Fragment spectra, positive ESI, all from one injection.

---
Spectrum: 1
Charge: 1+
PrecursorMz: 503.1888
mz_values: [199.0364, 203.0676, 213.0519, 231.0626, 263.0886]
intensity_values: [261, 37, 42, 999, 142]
Tentative composition C24H32NaO10+. Estimated probability 0.80. tR 3.8 min.
Fragment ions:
199.0364 = C10H8NaO3+
213.0519 = C11H10NaO3+
231.0626 = C11H12NaO4+
263.0886 = C12H16NaO5+

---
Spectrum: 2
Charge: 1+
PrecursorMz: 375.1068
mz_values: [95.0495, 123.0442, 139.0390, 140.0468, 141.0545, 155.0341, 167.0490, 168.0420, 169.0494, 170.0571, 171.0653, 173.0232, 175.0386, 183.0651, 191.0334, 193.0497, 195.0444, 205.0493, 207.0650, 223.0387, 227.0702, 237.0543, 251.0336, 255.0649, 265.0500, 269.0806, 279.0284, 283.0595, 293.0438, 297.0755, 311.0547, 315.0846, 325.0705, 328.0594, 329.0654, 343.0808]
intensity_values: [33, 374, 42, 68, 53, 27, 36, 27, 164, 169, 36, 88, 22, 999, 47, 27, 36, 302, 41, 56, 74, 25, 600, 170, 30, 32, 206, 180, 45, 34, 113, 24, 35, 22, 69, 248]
Ion C19H19O8+, likely [M+H]+ of C19H18O8; structure open. Estimated probability 0.77. tR 3.8 min.
Fragment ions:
123.0442 = C7H7O2+
139.0390 = C7H7O3+
141.0545 = C7H9O3+
169.0494 = C8H9O4+
170.0571 = C8H10O4+•
183.0651 = C9H11O4+
191.0334 = C10H7O4+
205.0493 = C11H9O4+
207.0650 = C11H11O4+
227.0702 = C14H11O3+
255.0649 = C15H11O4+
311.0547 = C17H11O6+ loss of C2H8O2
329.0654 = C17H13O7+ loss of C2H6O
343.0808 = C18H15O7+ loss of CH4O

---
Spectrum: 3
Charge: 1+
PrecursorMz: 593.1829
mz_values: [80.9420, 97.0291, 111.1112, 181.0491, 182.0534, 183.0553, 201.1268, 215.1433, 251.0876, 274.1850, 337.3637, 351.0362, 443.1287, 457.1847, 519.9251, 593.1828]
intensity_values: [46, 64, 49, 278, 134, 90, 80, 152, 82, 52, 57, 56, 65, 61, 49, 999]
Tentative composition C26H34NaO14+. Another ion of the same compound would help confirm this. Estimated probability 0.72. tR 3.8 min.
Fragment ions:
97.0291 = C5H5O2+
181.0491 = C9H9O4+
201.1268 = C14H17O+
215.1433 = C15H19O+
351.0362 = C15H11O10+
457.1847 = C23H30NaO8+
593.1828 = C26H34NaO14+ (precursor)

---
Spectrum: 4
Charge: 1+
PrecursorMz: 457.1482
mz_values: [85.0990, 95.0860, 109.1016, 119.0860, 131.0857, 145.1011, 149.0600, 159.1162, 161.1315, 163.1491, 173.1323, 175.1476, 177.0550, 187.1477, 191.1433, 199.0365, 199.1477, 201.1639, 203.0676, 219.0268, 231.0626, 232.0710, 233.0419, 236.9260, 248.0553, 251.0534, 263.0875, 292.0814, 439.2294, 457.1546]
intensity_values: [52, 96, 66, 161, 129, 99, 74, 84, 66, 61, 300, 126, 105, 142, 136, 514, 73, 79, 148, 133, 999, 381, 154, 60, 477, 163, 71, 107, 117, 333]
Ion C22H26NaO9+, likely [M+Na]+ of C22H26O9; structure open. A better scan would help confirm this. Estimated probability 0.82. tR 3.8 min.
Possible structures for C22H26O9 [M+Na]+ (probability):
COc1cc(C(=O)C(CO)Oc2c(OC)cc(C=CCO)cc2OC)cc(OC)c1O (in silico): 0.10
COc1cc(C(O)C(CO)Oc2c(OC)cc(C=CCO)cc2OC)cc2c1OCO2 (in silico): 0.04
other: 0.86
Fragment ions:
95.0860 = C7H11+
109.1016 = C8H13+
119.0860 = C9H11+
131.0857 = C10H11+
145.1011 = C11H13+
149.0600 = C9H9O2+
159.1162 = C12H15+
163.1491 = C12H19+
173.1323 = C13H17+
175.1476 = C13H19+
177.0550 = C10H9O3+
187.1477 = C14H19+
191.1433 = C13H19O+
199.0365 = C10H8NaO3+
199.1477 = C15H19+
201.1639 = C15H21+
203.0676 = C10H12NaO3+
219.0268 = C9H8NaO5+
231.0626 = C11H12NaO4+
232.0710 = C11H13NaO4+•
233.0419 = C10H10NaO5+
251.0534 = C10H12NaO6+

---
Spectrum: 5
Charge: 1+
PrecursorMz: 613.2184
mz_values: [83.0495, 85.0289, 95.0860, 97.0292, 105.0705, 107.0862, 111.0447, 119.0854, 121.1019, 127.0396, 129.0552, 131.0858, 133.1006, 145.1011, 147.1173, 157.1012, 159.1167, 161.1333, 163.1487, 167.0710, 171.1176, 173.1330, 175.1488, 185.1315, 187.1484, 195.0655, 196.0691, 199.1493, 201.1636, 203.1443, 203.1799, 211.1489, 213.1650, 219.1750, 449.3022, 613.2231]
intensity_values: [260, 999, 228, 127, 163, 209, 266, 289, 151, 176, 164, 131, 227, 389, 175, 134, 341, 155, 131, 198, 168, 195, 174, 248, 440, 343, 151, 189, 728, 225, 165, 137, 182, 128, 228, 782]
Low-mass fragments fit 173.1330 C13H17+, 171.1176 C13H15+, 167.0710 C9H11O3+, 163.1487 C12H19+, 159.1167 C12H15+, 157.1012 C12H13+, 147.1173 C11H15+, 145.1011 C11H13+, 131.0858 C10H11+, 129.0552 C6H9O3+, 127.0396 C6H7O3+, 119.0854 C9H11+, 111.0447 C6H7O2+, 105.0705 C8H9+, 95.0860 C7H11+, 85.0289 C4H5O2+, 83.0495 C5H7O+. tR 3.8 min.

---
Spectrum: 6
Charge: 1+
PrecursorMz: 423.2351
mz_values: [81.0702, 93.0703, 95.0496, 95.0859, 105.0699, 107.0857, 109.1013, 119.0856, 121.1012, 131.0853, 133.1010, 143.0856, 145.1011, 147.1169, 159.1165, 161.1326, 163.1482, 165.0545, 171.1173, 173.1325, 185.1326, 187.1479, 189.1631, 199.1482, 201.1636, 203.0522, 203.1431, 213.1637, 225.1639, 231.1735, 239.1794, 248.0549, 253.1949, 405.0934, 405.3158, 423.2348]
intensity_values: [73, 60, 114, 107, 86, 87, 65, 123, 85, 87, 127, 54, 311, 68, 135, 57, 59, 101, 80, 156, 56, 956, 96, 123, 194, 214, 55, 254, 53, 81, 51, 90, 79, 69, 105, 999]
Ion C21H36NaO7+, likely [M+Na]+ of C21H36O7; structure open. A better scan would help confirm this. Estimated probability 0.78. tR 3.8 min.
Fragment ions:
81.0702 = C6H9+
93.0703 = C7H9+
95.0496 = C6H7O+
95.0859 = C7H11+
105.0699 = C8H9+
107.0857 = C8H11+
109.1013 = C8H13+
119.0856 = C9H11+
121.1012 = C9H13+
131.0853 = C10H11+
133.1010 = C10H13+
143.0856 = C11H11+
145.1011 = C11H13+
147.1169 = C11H15+
159.1165 = C12H15+
161.1326 = C12H17+
163.1482 = C12H19+
165.0545 = C9H9O3+
171.1173 = C13H15+
173.1325 = C13H17+
185.1326 = C14H17+
187.1479 = C14H19+
189.1631 = C14H21+
199.1482 = C15H19+
201.1636 = C15H21+
203.0522 = C6H12NaO6+
203.1431 = C14H19O+
213.1637 = C16H21+
225.1639 = C17H21+
239.1794 = C18H23+
253.1949 = C19H25+
423.2348 = C21H36NaO7+ (precursor)

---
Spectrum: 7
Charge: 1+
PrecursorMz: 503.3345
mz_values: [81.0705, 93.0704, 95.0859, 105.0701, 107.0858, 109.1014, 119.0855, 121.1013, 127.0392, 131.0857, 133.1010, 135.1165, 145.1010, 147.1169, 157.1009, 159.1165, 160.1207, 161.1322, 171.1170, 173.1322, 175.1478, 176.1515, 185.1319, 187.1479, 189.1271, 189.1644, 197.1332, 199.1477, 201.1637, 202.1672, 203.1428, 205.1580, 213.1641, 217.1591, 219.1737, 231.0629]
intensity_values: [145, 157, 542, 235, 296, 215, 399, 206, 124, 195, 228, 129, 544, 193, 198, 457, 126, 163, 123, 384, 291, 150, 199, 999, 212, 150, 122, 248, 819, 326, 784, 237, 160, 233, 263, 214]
Ion C30H47O6+, likely [M+H]+ of C30H46O6; structure open. Class: Prenol lipids. Estimated probability 0.89. tR 3.9 min.
Fragment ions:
81.0705 = C6H9+
93.0704 = C7H9+
95.0859 = C7H11+
105.0701 = C8H9+
107.0858 = C8H11+
109.1014 = C8H13+
119.0855 = C9H11+
121.1013 = C9H13+
127.0392 = C6H7O3+
131.0857 = C10H11+
133.1010 = C10H13+
135.1165 = C10H15+
145.1010 = C11H13+
147.1169 = C11H15+
157.1009 = C12H13+
159.1165 = C12H15+
161.1322 = C12H17+
171.1170 = C13H15+
173.1322 = C13H17+
175.1478 = C13H19+
185.1319 = C14H17+
187.1479 = C14H19+
189.1271 = C13H17O+
189.1644 = C14H21+
197.1332 = C15H17+
199.1477 = C15H19+
201.1637 = C15H21+
203.1428 = C14H19O+
213.1641 = C16H21+
217.1591 = C15H21O+
219.1737 = C15H23O+

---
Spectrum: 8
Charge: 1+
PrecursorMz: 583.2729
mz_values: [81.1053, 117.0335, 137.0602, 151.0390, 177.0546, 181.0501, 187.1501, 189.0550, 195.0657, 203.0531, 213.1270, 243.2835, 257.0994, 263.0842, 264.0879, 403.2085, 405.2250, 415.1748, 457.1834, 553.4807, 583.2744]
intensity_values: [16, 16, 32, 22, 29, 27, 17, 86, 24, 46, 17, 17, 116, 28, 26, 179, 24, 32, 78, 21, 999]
Tentative composition C27H44NaO12+. A better scan would help confirm this. Estimated probability 0.76. tR 3.9 min.
Fragment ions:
117.0335 = C8H5O+
137.0602 = C8H9O2+
151.0390 = C8H7O3+
177.0546 = C10H9O3+
181.0501 = C9H9O4+
189.0550 = C11H9O3+
195.0657 = C10H11O4+
203.0531 = C6H12NaO6+
213.1270 = C15H17O+
257.0994 = C10H18NaO6+
403.2085 = C21H32NaO6+
405.2250 = C21H34NaO6+
583.2744 = C27H44NaO12+ (precursor)

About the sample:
Organism or sample type: Stachytarpheta cayennensis
Instrument: Q Exactive
Latitude and longitude as deposited: 21.62 N, 158.01 W
Material: plant
Method: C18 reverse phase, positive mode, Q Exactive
Extract: methanol-water (4:1)
Data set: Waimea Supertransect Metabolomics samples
